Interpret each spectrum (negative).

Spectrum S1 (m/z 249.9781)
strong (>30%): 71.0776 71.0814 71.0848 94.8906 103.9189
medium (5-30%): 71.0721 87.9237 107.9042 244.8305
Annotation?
Reads as inorganic or metal-containing ion. A better scan would help confirm this. Retention time: 4.6 min. Collision energy 21.5.

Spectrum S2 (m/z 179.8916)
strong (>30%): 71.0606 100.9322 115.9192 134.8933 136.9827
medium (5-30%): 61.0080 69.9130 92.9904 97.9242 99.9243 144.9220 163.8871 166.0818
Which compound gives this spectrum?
Reads as inorganic or metal-containing ion. Retention time: 4.5 min. Collision energy 21.5.

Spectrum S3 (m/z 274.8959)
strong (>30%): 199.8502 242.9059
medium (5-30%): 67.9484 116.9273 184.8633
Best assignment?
Reads as inorganic or metal-containing ion. Retention time: 4.5 min. Collision energy 21.5.

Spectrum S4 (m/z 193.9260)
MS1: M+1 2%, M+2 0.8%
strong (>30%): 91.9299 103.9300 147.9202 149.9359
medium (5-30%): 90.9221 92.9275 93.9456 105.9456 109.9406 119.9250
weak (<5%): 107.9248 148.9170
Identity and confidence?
Reads as inorganic or metal-containing ion. Retention time: 4.5 min. Collision energy 21.5.

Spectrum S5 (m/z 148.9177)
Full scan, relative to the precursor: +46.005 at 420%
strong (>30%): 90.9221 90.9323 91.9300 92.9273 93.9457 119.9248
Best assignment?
Reads as inorganic or metal-containing ion. Retention time: 4.5 min. Collision energy 21.5.

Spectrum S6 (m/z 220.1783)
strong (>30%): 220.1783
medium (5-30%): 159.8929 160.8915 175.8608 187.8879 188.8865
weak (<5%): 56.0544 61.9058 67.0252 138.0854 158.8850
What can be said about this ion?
Reads as inorganic or metal-containing ion. Retention time: 4.5 min. Collision energy 21.5.

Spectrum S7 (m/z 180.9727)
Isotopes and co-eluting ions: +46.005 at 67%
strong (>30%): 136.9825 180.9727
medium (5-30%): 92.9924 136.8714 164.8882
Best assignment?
Reads as inorganic or metal-containing ion. Retention time: 4.5 min. Collision energy 21.5.

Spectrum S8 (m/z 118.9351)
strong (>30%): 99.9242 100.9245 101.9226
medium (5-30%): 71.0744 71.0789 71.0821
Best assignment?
Reads as inorganic or metal-containing ion. A better scan would help confirm this. The spectrum may be mixed. Retention time: 4.5 min. Collision energy 21.5.

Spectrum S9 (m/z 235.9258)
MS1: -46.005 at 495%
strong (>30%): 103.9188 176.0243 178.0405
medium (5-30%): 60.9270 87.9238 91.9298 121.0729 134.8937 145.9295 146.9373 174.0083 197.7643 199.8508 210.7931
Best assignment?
Reads as inorganic or metal-containing ion. Retention time: 4.5 min. Collision energy 21.5.

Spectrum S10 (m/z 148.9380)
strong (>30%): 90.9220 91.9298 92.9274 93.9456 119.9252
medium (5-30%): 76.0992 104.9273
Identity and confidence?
Reads as inorganic or metal-containing ion. The spectrum may be mixed. Retention time: 4.5 min. Collision energy 21.5.

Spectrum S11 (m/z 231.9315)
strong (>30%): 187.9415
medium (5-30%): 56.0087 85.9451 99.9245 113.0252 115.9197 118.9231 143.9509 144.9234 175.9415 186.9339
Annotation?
Reads as inorganic or metal-containing ion. Retention time: 4.5 min. Collision energy 21.5.

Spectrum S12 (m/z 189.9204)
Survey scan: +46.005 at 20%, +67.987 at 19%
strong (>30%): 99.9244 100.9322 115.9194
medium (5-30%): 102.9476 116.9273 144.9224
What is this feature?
Reads as inorganic or metal-containing ion. Retention time: 4.5 min. Collision energy 21.5.

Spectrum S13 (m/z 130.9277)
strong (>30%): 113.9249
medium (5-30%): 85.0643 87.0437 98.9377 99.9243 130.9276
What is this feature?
Reads as inorganic or metal-containing ion. Retention time: 4.5 min. Collision energy 21.5.

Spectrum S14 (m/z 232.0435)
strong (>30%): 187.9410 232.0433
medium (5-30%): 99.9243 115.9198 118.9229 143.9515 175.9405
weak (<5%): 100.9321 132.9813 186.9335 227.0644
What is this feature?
Reads as inorganic or metal-containing ion. The spectrum may be mixed. Retention time: 4.5 min. Collision energy 21.5.

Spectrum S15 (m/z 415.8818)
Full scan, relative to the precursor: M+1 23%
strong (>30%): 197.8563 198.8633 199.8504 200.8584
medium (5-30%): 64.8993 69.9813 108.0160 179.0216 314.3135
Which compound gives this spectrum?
Reads as inorganic or metal-containing ion. Retention time: 4.6 min. Collision energy 21.5.

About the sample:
Sample origin: Solanum lycopersicum
Mass spectrometer: Thermo Q Exactive Plus Orbitrap
Material: roots
Extract: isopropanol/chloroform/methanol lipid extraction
Method: C30 reversed phase, negative mode
Strain: Moneymaker
Treatment: hypoxia (48 h waterlogging)
Data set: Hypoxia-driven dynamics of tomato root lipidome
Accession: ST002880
